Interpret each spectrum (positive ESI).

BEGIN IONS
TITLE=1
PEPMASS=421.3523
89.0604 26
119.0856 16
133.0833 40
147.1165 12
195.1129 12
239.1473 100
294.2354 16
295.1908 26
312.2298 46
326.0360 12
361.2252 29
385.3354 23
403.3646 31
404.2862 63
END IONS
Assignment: The ion is C23H49O6+. A better scan would help confirm this. RT = 129 s

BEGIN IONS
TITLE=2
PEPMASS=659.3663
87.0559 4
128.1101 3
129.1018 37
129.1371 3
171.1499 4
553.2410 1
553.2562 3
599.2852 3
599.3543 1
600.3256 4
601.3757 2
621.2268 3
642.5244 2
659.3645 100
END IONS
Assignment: By mass alone: 171.1499 C9H19N2O+, 87.0559 C3H7N2O+. RT = 130 s

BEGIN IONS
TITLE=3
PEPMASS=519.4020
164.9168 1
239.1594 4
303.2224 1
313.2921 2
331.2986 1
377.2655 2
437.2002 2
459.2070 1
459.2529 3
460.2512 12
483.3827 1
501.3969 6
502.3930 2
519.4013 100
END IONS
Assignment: Ion formula probably C30H56NaO5+. Another ion of the same compound would help confirm this. RT = 137 s

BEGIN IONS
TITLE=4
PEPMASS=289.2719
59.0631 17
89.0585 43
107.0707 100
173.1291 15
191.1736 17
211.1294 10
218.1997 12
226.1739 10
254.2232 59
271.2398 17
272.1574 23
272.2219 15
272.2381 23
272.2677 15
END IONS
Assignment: By mass alone: 89.0585 C4H9O2+. Possible markers: 89.0585 (polyethylene glycol unit). Tentative formulas, best first: C17H37O3+ (score 0.27, explains 35%). RT = 142 s

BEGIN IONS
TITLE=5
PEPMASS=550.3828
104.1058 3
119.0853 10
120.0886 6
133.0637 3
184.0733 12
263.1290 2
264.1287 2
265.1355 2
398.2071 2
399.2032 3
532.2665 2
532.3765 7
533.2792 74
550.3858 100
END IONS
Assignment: The ion is C28H57NO7P+. RT = 160 s

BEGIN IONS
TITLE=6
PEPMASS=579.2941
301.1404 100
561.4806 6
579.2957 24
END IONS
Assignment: Ion formula probably C32H44NaO8+. RT = 170 s.
Assigned peaks: 301.1404 C16H22NaO4+ | 579.2957 C32H44NaO8+ (precursor)

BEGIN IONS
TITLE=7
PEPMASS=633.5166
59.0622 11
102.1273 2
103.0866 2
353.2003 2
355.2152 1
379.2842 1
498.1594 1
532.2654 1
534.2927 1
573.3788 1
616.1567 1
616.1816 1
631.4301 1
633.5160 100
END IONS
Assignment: By mass alone: 103.0866 C4H11N2O+, 102.1273 C6H16N+. RT = 174 s

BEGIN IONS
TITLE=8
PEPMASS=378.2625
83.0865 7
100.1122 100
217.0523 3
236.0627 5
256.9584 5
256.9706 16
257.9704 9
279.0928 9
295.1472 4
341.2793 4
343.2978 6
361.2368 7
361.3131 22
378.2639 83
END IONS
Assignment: C22H36NO4+; most likely C22H35NO4 as [M+H]+. No structure assigned. RT = 175 s.
Assigned peaks: 83.0865 C6H11+ | 100.1122 C6H14N+ | 361.2368 C22H33O4+ loss of NH3 | 378.2639 C22H36NO4+ (precursor)

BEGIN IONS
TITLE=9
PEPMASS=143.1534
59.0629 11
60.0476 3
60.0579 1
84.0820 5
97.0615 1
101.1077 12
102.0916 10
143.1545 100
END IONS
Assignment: Ion formula probably C8H19N2+. The call may need more than this one scan. RT = 177 s

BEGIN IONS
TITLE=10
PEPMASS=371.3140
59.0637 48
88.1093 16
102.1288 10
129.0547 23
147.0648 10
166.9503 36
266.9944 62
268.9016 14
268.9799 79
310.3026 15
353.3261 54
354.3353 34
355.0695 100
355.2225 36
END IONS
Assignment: The ion is C22H43O4+. A better scan would help confirm this. RT = 177 s

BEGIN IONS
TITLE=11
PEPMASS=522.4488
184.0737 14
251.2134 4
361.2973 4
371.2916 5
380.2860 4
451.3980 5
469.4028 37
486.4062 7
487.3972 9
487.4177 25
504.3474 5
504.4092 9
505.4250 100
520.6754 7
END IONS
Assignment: Mass differences fit NH3 to 505.4250. Tentative formulas, best first: C32H60NO4+ (score 0.53, explains 44%). The first would be C32H56O4 as [M+NH4]+. If C32H60NO4+: fragments: 505.4250 C32H57O4+, 469.4028 C32H53O2+. RT = 178 s

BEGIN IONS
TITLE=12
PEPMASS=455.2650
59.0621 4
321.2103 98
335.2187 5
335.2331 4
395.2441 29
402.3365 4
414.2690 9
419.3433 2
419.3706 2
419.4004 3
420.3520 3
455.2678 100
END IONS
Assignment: Mass differences fit C2H4O2 to 395.2441. Tentative formulas, best first: C25H35N4O4+ (score 0.11, explains 62%). RT = 180 s

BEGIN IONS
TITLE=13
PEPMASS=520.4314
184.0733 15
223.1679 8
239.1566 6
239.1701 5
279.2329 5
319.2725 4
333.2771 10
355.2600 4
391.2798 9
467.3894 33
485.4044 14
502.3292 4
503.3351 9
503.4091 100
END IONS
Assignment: Tentative formulas, best first: C32H58NO4+ (score 0.15, explains 63%). RT = 181 s

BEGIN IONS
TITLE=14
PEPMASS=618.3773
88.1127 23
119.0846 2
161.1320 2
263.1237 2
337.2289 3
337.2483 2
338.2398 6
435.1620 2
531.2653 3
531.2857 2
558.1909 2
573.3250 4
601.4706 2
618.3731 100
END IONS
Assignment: By mass alone: 161.1320 C12H17+, 88.1127 C5H14N+. RT = 187 s

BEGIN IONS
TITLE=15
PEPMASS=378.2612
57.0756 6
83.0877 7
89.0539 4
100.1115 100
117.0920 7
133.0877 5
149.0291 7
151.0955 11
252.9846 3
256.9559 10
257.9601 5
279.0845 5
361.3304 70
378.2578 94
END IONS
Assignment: By mass alone: 117.0920 C6H13O2+, 100.1115 C6H14N+. RT = 200 s

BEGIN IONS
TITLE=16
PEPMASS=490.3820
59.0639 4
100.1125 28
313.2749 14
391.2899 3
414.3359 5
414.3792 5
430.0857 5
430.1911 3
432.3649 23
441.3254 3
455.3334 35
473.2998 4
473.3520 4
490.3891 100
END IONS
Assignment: By mass alone: 100.1125 C6H14N+. Tentative formulas, best first: C29H52N3OS+ (score 0.23, explains 52%); C25H52N3O6+ (score 0.08, explains 62%). RT = 201 s

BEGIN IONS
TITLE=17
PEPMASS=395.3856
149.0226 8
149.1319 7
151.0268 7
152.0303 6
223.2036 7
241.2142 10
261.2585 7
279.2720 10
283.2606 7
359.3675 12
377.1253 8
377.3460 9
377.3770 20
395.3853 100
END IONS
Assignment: Ion formula probably C26H51O2+. A better scan would help confirm this. RT = 224 s

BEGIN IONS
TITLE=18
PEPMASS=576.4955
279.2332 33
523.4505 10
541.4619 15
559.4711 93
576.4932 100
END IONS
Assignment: Mass differences fit NH3 to 559.4711, H2O + NH3 to 541.4619. Tentative formulas, best first: C36H66NO4+ (score 0.80, explains 79%). The first would be C36H62O4 as [M+NH4]+. If C36H66NO4+: main product ions: 559.4711 C36H63O4+, 541.4619 C36H61O3+, 523.4505 C36H59O2+, 279.2332 C18H31O2+. RT = 232 s

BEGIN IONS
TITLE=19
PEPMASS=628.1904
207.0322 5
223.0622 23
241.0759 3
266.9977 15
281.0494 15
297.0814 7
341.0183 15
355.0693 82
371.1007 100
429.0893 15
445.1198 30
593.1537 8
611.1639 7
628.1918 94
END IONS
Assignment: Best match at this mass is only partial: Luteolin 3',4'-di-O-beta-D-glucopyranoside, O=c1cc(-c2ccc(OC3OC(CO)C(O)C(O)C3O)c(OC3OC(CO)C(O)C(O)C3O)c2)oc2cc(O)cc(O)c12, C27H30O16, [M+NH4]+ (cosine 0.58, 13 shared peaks). RT = 235 s

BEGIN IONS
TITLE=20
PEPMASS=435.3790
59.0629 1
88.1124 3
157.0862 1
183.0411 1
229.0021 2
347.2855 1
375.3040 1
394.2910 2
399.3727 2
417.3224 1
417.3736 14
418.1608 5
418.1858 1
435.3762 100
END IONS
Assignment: By mass alone: 157.0862 C8H13O3+, 88.1124 C5H14N+. RT = 237 s

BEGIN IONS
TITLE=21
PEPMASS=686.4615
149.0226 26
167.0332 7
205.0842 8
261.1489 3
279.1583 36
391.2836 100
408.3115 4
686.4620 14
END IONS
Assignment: Ion formula probably C40H64NO8+. Another ion of the same compound would help confirm this. RT = 239 s.
Assigned peaks: 149.0226 C8H5O3+ | 167.0332 C8H7O4+ | 279.1583 C16H23O4+ | 391.2836 C24H39O4+ | 686.4620 C40H64NO8+ (precursor)

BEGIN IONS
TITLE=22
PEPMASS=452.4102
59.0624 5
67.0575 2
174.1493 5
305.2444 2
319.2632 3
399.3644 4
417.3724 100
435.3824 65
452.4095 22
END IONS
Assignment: C28H54NO3+; most likely C28H50O3 as [M+NH4]+. No structure assigned. RT = 241 s.
Chance of each structure for C28H50O3 [M+NH4]+: 15-(5-nonylfuran-2-yl)pentadecanoic acid, CCCCCCCCCc1ccc(CCCCCCCCCCCCCCC(=O)O)o1 40% | none of these 60%
Assigned peaks: 174.1493 C9H20NO2+ | 399.3644 C28H47O+ loss of 2 H2O + NH3 | 417.3724 C28H49O2+ loss of H2O + NH3 | 435.3824 C28H51O3+ loss of NH3 | 452.4095 C28H54NO3+ (precursor)

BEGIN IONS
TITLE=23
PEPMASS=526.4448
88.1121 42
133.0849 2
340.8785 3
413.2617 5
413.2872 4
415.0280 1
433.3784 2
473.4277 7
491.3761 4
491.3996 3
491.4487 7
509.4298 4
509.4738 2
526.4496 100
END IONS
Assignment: By mass alone: 88.1121 C5H14N+. Tentative formulas, best first: C31H60NO5+ (score 0.12, explains 35%). RT = 242 s

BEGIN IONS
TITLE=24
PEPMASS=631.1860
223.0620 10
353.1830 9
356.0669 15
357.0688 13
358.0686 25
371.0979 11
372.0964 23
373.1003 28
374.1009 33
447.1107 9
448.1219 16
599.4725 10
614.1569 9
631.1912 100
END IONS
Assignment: Tentative formulas, best first: C28H31N4O13+ (score 0.15, explains 92%). RT = 242 s

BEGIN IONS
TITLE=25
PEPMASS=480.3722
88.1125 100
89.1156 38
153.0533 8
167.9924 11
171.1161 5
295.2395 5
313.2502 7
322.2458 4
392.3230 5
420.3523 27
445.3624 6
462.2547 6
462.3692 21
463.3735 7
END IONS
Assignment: Mass differences fit C2H4O2 to 420.3523. By mass alone: 171.1161 C13H15+, 88.1125 C5H14N+. RT = 251 s

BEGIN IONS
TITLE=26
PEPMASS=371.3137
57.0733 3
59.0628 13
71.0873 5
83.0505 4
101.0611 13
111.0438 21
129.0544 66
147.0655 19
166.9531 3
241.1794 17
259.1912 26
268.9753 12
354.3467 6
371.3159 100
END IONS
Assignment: Ion formula probably C22H43O4+. A better scan would help confirm this. RT = 256 s.
Chance of each structure for C22H42O4 [M+H]+: Di(2-ethylhexyl) adipate, CCCCC(CC)COC(=O)CCCCC(=O)OCC(CC)CCCC 21% | Dioctyl adipate, CCCCCCCCOC(=O)CCCCC(=O)OCCCCCCCC 7% | none of these 72%
Assigned peaks: 111.0438 C6H7O2+ | 129.0544 C6H9O3+ | 147.0655 C6H11O4+ | 241.1794 C14H25O3+ | 259.1912 C14H27O4+ | 371.3159 C22H43O4+ (precursor)

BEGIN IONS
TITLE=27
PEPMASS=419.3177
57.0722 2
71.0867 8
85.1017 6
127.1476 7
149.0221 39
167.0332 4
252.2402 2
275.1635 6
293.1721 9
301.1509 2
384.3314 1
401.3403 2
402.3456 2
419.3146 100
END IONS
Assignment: By mass alone: 127.1476 C9H19+, 85.1017 C6H13+. Tentative formulas, best first: C23H47O4S+ (score 0.13, explains 36%). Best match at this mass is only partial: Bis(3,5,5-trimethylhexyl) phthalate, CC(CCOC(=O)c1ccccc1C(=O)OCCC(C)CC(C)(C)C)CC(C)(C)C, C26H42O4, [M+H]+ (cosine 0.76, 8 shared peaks). RT = 266 s

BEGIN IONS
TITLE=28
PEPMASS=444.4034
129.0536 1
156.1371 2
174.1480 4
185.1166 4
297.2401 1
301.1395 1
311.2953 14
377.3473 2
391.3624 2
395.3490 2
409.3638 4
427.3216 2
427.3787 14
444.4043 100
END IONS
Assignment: Ion formula probably C26H54NO4+. RT = 272 s.
Assigned peaks: 129.0536 C6H9O3+ | 156.1371 C9H18NO+ | 174.1480 C9H20NO2+ | 185.1166 C10H17O3+ | 311.2953 C20H39O2+ | 395.3490 C25H47O3+ loss of CH7NO | 427.3787 C26H51O4+ loss of NH3 | 444.4043 C26H54NO4+ (precursor)

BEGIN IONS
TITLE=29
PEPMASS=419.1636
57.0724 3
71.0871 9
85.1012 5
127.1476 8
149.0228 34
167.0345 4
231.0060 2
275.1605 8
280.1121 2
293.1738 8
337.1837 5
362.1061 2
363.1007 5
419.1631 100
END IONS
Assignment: Mass differences fit C4H8 to 363.1007. By mass alone: 127.1476 C9H19+, 85.1012 C6H13+. RT = 279 s

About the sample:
Organism or sample type: Homo sapiens
Study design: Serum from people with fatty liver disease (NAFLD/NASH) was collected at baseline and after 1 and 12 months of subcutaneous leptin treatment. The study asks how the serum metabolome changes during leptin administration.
Run details: clinical group: fatty liver disease (NAFLD); method: positive mode QTOF; time: 12 months; treatment: subcutaneous leptin; material: serum
Project: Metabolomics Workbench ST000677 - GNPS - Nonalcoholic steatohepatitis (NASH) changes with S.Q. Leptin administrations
